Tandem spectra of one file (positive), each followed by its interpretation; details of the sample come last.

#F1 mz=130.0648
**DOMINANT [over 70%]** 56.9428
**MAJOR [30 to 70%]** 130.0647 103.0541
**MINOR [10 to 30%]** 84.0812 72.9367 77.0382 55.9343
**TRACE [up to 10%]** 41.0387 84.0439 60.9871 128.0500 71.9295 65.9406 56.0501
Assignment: Neutral losses: HCN to 103.0541. Fragments with one fitting formula: 128.0500 C9H6N+, 103.0541 C8H7+, 77.0382 C6H5+. No formula scored well. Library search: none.

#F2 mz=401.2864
**DOMINANT [over 70%]** 401.2867 [C18H37N6O4+ (precursor)]
**MAJOR [30 to 70%]** 175.1176 [C6H15N4O2+]
**MINOR [10 to 30%]** 199.1827 70.0662 [C4H8N+] 44.0503 [C2H6N+] 271.1734 86.0960 [C5H12N+] 215.1416 139.1124 [C9H15O+] 158.9729 227.1693
**TRACE [up to 10%]** 342.2478 [C16H32N5O3+] 96.0433 [C5H6NO+] 60.0554
Assignment: Likely isoleucylleucylarginine, CCC(C)C(N)C(=O)NC(CC(C)C)C(=O)NC(CCCN=C(N)N)C(=O)O or a close isomer (C18H36N6O4, [M+H]+).
Ranked candidates for C18H36N6O4 [M+H]+: isoleucylleucylarginine, CCC(C)C(N)C(=O)NC(CC(C)C)C(=O)NC(CCCN=C(N)N)C(=O)O (13%); leucylisoleucylarginine, CCC(C)C(NC(=O)C(N)CC(C)C)C(=O)NC(CCCN=C(N)N)C(=O)O (10%); leucylleucylarginine, CC(C)CC(N)C(=O)NC(CC(C)C)C(=O)NC(CCCN=C(N)N)C(=O)O (8%); CCCCC(NC(=O)C(N)C(C)CC)C(=O)NC(CCCN=C(N)N)C(=O)O (7%); IIR, CCC(C)C(N)C(=O)NC(C(=O)NC(CCCN=C(N)N)C(=O)O)C(C)CC (7%); something else (55%)

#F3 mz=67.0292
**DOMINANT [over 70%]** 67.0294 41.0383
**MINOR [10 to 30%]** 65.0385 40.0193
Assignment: Composition C3H3N2+; not identified further. May be an in-source fragment.

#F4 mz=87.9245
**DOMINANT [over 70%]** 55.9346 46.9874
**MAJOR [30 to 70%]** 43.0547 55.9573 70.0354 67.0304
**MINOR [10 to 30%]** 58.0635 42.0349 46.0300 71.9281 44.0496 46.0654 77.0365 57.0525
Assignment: Reads as inorganic or metal-containing ion.

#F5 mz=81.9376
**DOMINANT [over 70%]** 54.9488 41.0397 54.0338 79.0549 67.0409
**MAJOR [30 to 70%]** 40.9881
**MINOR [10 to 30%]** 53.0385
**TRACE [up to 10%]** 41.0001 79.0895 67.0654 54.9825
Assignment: No formula scored well. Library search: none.

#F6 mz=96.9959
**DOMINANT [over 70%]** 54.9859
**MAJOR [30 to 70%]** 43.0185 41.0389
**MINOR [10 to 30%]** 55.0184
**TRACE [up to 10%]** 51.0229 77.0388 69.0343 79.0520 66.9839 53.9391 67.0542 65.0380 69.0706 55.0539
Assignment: Neutral losses: C2H2O to 54.9859. No formula scored well. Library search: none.

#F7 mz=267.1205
**DOMINANT [over 70%]** 209.0764 [C9H14NaO4+] 267.1208 [C12H20NaO5+ (precursor)] 179.1028 [C9H16NaO2+]
**MAJOR [30 to 70%]** 84.9598 121.0732 83.0862 [C6H11+] 123.0413 [C5H8NaO2+] 69.0698 [C5H9+] 97.0645 [C6H9O+] 57.0700 [C4H9+] 125.0182 121.0606 221.0795 [C10H14NaO4+] 173.9839
Assignment: Tentative composition C12H20NaO5+. The call may need more than this one scan.

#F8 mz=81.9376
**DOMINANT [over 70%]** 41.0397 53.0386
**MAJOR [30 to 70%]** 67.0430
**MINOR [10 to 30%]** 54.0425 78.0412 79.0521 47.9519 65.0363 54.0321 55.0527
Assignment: No formula scored well. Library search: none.

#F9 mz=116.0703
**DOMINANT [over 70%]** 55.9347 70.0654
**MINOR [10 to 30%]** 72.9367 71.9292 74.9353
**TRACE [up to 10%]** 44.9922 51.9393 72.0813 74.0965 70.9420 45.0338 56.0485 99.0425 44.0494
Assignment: Composition C5H10NO2+; not identified further. Some main peaks are unassigned, so the spectrum may be mixed.

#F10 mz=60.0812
**DOMINANT [over 70%]** 44.0505 [C2H6N+]
**MINOR [10 to 30%]** 45.0576 60.0811 [C3H10N+ (precursor)] 43.0179
**TRACE [up to 10%]** 42.0340 44.0137 44.0268
Assignment: Composition C3H10N+; not identified further. May be an in-source fragment.

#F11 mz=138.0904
**DOMINANT [over 70%]** 81.9377
**MAJOR [30 to 70%]** 95.0728 123.0674 138.0910 [C8H12NO+ (precursor)]
**MINOR [10 to 30%]** 77.0397 55.9348 94.0654 [C6H8N+] 42.0337 [C2H4N+] 83.0597 67.0543 [C5H7+] 91.0547 [C7H7+] 123.0423 109.0512 120.0812 [C8H10N+]
Assignment: Ion C8H12NO+, likely [M+H]+ of C8H11NO; structure open.
Ranked candidates for C8H11NO [M+H]+: 2,4,6-trimethylpyridin-3-ol, Cc1cc(C)c(O)c(C)n1 (13%); something else (87%)

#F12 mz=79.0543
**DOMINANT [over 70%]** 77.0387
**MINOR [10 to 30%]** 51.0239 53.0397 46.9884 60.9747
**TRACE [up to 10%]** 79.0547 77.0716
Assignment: Tentative composition C6H7+.

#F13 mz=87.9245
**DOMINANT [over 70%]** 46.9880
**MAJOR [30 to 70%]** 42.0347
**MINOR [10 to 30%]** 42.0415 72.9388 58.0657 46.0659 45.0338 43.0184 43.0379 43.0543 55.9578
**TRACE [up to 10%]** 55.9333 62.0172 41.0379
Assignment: No formula scored well. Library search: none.

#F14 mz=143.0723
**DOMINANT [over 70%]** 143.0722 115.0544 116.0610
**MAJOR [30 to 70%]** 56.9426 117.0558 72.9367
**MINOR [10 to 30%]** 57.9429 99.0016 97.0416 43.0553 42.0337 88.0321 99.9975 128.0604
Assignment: Neutral losses: HCN to 116.0610. Fragments with one fitting formula: 115.0544 C9H7+, 43.0553 C3H7+. No formula scored well. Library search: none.

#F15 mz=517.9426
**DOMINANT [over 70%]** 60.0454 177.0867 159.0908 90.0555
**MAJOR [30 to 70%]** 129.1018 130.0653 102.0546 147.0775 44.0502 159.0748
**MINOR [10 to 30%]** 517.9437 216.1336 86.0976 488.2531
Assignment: Fragments with one fitting formula: 130.0653 C9H8N+, 102.0546 C4H8NO2+, 90.0555 C3H8NO2+, 60.0454 C2H6NO+, 44.0502 C2H6N+. Often a marker: 130.0653 (indole methylene); isomers are possible. No formula scored well. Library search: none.

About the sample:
Organism or sample type: Homo sapiens
Acquired on: 6545 Q-TOF LC/MS
Data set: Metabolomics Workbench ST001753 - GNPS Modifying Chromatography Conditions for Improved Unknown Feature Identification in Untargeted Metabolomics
Tags: GNPS
